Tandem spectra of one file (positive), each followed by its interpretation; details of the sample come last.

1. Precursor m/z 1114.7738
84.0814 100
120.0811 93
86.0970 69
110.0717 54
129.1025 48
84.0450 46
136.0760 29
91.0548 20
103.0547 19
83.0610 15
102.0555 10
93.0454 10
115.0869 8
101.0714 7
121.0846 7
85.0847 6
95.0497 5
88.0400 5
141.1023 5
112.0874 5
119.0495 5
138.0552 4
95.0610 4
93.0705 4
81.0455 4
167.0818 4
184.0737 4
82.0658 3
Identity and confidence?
Small ions: 120.0811 C8H10N+, 115.0869 C5H11N2O+, 110.0717 C5H8N3+, 103.0547 C8H7+, 102.0555 C4H8NO2+, 101.0714 C4H9N2O+, 95.0497 C6H7O+, 93.0454 C5H5N2+, 91.0548 C7H7+, 88.0400 C3H6NO2+, 86.0970 C5H12N+, 84.0814 C5H10N+, 84.0450 C4H6NO+, 83.0610 C4H7N2+. Commonly read as 120.0811 (phenylalanine immonium), 110.0717 (histidine immonium), 91.0548 (benzyl or tropylium), though other structures fit. tR 150 s.

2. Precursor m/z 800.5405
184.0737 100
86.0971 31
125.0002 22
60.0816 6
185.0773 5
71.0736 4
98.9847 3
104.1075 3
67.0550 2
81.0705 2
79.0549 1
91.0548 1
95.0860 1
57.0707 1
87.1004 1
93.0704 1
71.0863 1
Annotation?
C43H79NO10P+; most likely C43H78NO10P as [M+H]+. No structure assigned. tR 199 s.
Annotated peaks: 184.0737 C5H15NO4P+; 125.0002 C2H6O4P+; 86.0971 C5H12N+; 60.0816 C3H10N+

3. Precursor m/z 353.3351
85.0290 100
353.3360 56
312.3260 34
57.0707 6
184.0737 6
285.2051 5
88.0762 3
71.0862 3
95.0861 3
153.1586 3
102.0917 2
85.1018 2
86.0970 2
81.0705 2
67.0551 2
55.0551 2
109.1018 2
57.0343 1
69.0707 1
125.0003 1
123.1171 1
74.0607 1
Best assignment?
Small ions: 85.0290 C4H5O2+, 57.0707 C4H9+. tR 210 s.

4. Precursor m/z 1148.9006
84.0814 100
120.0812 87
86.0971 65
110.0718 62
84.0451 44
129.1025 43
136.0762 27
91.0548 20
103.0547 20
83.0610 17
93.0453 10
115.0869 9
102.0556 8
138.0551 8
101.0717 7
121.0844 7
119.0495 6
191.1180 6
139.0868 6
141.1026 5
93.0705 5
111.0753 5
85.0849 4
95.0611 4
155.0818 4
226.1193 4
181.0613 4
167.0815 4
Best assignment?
Small ions: 120.0812 C8H10N+, 115.0869 C5H11N2O+, 110.0718 C5H8N3+, 103.0547 C8H7+, 102.0556 C4H8NO2+, 101.0717 C4H9N2O+, 93.0453 C5H5N2+, 91.0548 C7H7+, 86.0971 C5H12N+, 84.0814 C5H10N+, 84.0451 C4H6NO+, 83.0610 C4H7N2+. Commonly read as 120.0812 (phenylalanine immonium), 110.0718 (histidine immonium), 91.0548 (benzyl or tropylium), though other structures fit. tR 355 s.

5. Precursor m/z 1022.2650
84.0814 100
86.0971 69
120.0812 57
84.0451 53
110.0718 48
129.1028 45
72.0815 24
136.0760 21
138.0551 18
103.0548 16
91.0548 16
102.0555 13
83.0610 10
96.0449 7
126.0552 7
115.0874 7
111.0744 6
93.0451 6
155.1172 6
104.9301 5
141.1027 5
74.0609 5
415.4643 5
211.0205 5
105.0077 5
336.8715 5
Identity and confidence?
Small ions: 129.1028 C6H13N2O+, 120.0812 C8H10N+, 115.0874 C5H11N2O+, 110.0718 C5H8N3+, 103.0548 C8H7+, 102.0555 C4H8NO2+, 96.0449 C5H6NO+, 93.0451 C5H5N2+, 91.0548 C7H7+, 86.0971 C5H12N+, 84.0814 C5H10N+, 84.0451 C4H6NO+, 83.0610 C4H7N2+, 74.0609 C3H8NO+, 72.0815 C4H10N+. Commonly read as 120.0812 (phenylalanine immonium), 110.0718 (histidine immonium), 91.0548 (benzyl or tropylium), though other structures fit. tR 359 s.

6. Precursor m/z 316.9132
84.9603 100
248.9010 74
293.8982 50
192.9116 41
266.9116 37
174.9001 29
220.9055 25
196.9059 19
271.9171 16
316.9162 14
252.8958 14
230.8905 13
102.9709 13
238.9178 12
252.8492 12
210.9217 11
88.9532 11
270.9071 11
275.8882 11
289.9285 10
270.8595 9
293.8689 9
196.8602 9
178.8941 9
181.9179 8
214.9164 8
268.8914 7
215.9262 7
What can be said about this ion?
Reads as inorganic or metal-containing ion. tR 367 s.

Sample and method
Source: Mus musculus
Mass spectrometer: Q Exactive Plus
Run details: treatment: influenza A virus infection; extract: methanol-water then dichloromethane-methanol; material: lung tissue; latitude and longitude as deposited: 35.19 N, 97.44 W; health: influenza; method: C8 reverse phase, positive polarity, ddMS2, Q Exactive Plus
Study: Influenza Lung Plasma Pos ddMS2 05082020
